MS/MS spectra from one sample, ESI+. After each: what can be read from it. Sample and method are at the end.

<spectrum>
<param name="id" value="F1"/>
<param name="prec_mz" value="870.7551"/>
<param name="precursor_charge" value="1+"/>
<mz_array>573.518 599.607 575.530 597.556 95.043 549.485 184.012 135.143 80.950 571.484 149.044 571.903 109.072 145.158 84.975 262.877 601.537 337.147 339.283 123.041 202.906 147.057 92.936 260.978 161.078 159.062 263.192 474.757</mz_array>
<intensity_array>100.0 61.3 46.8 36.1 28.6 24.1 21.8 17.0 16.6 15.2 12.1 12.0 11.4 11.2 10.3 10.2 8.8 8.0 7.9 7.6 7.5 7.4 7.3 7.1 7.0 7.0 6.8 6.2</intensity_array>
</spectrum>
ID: Ion formula probably C55H100NO6+. It comes off at 2493 s.

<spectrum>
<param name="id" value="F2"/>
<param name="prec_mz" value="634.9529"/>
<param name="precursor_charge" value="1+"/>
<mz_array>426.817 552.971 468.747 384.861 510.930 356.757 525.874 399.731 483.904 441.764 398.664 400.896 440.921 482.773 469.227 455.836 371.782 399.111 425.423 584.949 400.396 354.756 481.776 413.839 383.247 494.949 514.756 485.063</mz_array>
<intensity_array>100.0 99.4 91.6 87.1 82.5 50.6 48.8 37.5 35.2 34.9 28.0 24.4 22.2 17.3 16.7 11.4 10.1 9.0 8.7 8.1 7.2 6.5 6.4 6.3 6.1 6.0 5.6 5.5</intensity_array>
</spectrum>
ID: Likely inorganic or metal-containing ion. (p = 0.65). It comes off at 2492 s.

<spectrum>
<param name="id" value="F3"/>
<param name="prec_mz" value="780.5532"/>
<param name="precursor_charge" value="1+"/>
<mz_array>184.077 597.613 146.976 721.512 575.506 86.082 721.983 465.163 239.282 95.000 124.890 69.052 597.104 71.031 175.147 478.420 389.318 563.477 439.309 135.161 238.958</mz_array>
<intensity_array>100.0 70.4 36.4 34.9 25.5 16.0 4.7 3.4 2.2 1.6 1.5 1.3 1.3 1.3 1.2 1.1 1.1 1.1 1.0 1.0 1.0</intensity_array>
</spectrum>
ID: The ion is C44H79NO8P+. It comes off at 2492 s.

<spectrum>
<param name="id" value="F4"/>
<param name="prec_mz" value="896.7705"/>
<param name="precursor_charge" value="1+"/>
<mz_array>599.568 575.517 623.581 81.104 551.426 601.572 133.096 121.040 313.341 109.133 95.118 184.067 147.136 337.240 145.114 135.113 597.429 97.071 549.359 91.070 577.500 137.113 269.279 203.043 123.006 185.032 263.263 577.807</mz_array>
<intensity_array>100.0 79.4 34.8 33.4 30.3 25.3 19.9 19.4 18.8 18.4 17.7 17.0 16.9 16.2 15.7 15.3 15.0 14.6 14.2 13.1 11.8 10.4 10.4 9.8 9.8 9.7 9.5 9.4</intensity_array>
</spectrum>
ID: The ion is C57H102NO6+. It comes off at 2492 s.

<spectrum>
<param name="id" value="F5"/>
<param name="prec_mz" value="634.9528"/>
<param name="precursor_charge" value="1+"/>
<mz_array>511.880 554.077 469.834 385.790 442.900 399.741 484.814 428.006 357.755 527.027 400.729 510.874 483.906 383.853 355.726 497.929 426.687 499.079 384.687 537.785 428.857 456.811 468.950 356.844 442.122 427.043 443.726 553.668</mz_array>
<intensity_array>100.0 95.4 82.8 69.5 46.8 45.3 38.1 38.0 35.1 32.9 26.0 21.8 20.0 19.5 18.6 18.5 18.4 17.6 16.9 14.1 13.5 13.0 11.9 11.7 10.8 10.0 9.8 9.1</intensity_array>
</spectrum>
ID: Likely inorganic or metal-containing ion. (p = 0.65). It comes off at 2493 s.

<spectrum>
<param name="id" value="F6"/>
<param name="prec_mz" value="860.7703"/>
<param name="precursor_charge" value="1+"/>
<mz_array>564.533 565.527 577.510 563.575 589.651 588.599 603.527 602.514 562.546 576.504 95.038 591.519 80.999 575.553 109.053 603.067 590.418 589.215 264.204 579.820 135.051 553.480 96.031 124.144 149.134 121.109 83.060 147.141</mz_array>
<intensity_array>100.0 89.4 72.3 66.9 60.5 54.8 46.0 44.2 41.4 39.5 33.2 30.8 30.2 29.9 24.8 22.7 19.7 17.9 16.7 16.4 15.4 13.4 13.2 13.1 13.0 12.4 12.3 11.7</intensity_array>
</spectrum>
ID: The ion is C54H102NO6+. It comes off at 2493 s.

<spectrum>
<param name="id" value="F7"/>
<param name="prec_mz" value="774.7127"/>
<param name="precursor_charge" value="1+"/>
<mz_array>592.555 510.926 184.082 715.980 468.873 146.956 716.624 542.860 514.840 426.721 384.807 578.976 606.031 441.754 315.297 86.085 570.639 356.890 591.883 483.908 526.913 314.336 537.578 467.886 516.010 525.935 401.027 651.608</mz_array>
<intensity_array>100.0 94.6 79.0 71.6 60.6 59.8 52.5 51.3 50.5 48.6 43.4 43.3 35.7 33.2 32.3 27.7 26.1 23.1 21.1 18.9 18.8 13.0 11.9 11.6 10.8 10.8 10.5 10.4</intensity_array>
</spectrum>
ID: Ion formula probably C53H92NO2+. Much of the strong signal is not assigned to this ion. It comes off at 2492 s.

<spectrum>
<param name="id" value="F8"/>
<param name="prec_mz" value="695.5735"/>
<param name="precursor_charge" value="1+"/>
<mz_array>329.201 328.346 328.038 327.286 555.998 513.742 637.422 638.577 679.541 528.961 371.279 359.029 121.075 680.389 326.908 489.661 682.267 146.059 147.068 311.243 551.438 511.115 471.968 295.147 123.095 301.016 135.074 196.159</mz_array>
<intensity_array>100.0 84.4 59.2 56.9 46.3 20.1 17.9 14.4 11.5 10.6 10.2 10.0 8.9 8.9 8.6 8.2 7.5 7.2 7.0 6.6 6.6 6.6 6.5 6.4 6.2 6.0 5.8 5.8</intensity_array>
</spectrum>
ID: The ion is C47H76NaO2+. A better scan would help confirm this. Much of the strong signal is not assigned to this ion. It comes off at 2493 s.

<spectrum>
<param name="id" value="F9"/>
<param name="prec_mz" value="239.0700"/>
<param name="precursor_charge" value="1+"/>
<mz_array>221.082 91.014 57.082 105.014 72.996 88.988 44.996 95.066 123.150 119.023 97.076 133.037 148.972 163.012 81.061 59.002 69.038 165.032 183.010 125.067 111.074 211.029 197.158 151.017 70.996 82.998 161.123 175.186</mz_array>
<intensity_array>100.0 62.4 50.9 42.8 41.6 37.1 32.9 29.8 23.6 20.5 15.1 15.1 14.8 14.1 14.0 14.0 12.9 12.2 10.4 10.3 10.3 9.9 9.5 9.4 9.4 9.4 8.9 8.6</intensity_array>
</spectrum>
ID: Not annotated. It comes off at 2492 s.

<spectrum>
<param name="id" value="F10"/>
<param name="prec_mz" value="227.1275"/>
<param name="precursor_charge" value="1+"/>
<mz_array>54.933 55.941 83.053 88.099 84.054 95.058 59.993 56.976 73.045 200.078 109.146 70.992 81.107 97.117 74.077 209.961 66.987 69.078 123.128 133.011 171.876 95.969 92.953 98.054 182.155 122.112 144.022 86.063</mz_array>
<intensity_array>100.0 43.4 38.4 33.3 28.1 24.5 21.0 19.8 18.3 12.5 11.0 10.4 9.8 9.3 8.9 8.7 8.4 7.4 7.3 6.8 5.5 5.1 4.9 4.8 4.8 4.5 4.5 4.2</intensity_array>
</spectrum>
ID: Ion formula probably C12H19O4+. A better scan would help confirm this. Much of the strong signal is not assigned to this ion. It comes off at 2492 s.

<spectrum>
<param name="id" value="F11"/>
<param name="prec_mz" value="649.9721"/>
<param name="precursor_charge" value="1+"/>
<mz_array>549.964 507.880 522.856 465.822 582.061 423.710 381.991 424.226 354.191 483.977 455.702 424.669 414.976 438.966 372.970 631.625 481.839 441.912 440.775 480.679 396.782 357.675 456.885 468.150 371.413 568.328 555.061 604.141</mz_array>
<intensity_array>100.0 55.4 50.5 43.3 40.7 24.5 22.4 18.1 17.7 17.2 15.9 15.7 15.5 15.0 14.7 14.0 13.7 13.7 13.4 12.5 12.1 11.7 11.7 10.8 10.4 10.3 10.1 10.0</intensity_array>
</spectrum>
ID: Likely inorganic or metal-containing ion. (p = 0.65). It comes off at 2492 s.

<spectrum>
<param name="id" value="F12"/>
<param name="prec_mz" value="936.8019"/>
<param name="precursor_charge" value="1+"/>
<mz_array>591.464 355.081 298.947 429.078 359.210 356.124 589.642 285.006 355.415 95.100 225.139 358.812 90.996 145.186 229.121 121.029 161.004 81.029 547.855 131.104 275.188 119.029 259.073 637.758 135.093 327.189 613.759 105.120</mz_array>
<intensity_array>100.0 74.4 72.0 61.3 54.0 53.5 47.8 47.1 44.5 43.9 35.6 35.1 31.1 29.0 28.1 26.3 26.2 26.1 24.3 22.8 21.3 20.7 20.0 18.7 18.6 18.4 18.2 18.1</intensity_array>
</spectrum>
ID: Ion formula probably C60H106NO6+. It comes off at 2493 s.

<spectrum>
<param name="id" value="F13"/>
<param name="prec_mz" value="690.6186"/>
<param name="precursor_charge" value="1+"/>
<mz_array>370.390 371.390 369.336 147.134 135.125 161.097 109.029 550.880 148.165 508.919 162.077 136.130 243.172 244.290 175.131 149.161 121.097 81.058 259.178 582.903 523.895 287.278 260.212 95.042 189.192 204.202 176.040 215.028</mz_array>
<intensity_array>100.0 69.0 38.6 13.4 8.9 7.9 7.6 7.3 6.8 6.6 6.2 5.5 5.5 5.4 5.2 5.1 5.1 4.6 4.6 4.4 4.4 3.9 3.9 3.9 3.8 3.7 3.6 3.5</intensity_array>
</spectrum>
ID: The ion is C47H80NO2+. A better scan would help confirm this. Much of the strong signal is not assigned to this ion. It comes off at 2493 s.

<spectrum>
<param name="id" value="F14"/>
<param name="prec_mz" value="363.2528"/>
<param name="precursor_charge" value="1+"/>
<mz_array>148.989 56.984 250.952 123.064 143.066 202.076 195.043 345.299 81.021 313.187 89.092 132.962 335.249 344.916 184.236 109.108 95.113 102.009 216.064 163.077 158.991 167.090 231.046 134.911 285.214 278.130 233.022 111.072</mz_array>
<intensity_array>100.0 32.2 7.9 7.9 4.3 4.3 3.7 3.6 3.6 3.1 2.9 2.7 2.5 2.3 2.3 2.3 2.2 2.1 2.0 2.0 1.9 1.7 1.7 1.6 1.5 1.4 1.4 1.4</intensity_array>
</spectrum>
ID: Ion formula probably C22H35O4+. A better scan would help confirm this. Much of the strong signal is not assigned to this ion. It comes off at 2493 s.

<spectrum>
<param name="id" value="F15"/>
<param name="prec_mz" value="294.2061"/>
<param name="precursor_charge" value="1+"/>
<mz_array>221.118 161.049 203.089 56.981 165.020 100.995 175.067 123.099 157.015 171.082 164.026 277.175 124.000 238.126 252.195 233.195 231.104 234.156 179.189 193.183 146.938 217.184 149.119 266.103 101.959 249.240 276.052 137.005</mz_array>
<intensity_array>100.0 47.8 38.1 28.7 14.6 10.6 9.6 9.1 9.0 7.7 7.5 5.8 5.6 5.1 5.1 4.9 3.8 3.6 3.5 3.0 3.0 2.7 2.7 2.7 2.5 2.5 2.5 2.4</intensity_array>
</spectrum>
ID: Ion formula probably C17H28NO3+. Much of the strong signal is not assigned to this ion. It comes off at 2492 s.

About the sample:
Organism: Homo sapiens
Instrument: Orbitrap Eclipse
Study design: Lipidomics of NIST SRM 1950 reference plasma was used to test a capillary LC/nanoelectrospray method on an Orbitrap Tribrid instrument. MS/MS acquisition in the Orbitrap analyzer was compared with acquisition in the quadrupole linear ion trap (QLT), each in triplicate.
Method: MS/MS in quadrupole linear ion trap
Material: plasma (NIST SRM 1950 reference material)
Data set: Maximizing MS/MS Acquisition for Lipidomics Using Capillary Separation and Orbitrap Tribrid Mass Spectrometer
Keywords: lipidomics, nanoLC, tribrid instrument
